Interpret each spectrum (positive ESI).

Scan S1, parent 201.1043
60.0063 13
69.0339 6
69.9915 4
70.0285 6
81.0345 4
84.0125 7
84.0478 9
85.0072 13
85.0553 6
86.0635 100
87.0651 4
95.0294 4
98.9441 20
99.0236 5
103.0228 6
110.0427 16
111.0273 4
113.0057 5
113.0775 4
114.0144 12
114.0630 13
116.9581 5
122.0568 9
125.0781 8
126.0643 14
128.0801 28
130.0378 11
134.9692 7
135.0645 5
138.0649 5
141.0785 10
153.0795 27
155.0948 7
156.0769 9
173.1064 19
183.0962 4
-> Small ions: 70.0285 C3H4NO+, 69.0339 C4H5O+. No formula scored well. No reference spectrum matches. tR 40 s.

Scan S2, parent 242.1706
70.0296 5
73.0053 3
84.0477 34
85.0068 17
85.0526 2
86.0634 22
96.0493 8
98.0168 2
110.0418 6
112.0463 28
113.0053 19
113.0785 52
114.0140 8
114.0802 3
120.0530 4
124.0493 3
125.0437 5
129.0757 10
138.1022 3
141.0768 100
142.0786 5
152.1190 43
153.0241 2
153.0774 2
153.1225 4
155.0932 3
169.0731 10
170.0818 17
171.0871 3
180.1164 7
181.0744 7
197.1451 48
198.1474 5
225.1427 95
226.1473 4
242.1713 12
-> Neutral losses: NH3 to 225.1427. Small ions: 141.0768 C5H9N4O+. No formula scored well. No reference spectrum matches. tR 39 s.

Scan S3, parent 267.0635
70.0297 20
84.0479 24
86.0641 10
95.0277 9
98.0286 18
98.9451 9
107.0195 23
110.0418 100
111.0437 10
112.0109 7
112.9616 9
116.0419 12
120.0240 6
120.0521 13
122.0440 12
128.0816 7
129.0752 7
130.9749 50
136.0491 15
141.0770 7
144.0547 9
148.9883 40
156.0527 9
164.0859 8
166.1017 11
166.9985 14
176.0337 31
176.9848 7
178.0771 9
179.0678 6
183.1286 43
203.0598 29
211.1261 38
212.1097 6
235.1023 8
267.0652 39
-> Small ions: 141.0770 C5H9N4O+, 128.0816 C5H10N3O+. No formula scored well. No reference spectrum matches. tR 37 s.

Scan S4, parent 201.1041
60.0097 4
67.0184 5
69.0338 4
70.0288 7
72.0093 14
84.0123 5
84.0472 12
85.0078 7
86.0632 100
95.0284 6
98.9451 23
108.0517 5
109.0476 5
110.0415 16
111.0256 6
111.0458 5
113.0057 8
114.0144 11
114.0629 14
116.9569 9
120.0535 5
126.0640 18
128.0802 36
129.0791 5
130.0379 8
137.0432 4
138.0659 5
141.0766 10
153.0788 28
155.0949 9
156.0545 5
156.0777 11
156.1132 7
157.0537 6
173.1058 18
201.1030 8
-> Neutral losses: C3H9NO2 to 110.0415. Small ions: 70.0288 C3H4NO+. No formula scored well. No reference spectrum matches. tR 39 s.

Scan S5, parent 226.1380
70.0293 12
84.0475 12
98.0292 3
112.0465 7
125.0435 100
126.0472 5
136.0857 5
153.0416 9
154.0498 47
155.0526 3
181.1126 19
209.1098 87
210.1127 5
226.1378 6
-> No formula scored well. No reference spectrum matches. tR 21 s.

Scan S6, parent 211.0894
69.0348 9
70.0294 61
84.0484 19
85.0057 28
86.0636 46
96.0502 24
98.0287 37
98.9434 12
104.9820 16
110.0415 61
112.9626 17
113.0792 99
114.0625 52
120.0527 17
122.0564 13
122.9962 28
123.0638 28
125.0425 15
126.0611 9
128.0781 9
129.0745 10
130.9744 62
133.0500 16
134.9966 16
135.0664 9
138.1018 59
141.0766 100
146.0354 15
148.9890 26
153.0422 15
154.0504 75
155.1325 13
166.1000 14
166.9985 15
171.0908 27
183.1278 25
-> Small ions: 141.0766 C5H9N4O+, 135.0664 C6H7N4+. No formula scored well. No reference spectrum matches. tR 39 s.

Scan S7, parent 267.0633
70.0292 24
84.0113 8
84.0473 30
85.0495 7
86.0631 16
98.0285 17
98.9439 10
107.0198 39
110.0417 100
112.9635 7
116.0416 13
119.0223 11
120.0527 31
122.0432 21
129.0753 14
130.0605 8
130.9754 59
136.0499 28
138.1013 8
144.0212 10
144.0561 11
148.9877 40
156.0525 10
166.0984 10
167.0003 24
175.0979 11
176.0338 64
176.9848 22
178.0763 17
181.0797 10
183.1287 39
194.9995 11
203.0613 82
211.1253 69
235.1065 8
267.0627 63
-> Small ions: 144.0561 C8H6N3+, 70.0292 C3H4NO+. No formula scored well. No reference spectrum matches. tR 36 s.

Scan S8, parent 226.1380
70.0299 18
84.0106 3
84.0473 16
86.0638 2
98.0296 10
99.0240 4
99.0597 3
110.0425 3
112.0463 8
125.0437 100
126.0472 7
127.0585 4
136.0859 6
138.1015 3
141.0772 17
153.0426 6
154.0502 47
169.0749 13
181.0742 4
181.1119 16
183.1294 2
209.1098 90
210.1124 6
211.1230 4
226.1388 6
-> Neutral losses: NH3 to 209.1098. No formula scored well. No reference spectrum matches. tR 19 s.

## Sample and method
Source given for the study: Skin microbe isolates
MS platform: impact HD
Preparation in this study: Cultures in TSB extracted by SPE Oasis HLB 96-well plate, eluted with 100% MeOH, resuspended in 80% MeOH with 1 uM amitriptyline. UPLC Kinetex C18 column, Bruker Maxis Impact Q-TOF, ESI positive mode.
Setting: human skin isolate
Extract: SPE HLB, 100% MeOH elution
Material: culture extract of skin isolate
Medium: TSB
Project: Human Skin Microbiome Isolates
Accession: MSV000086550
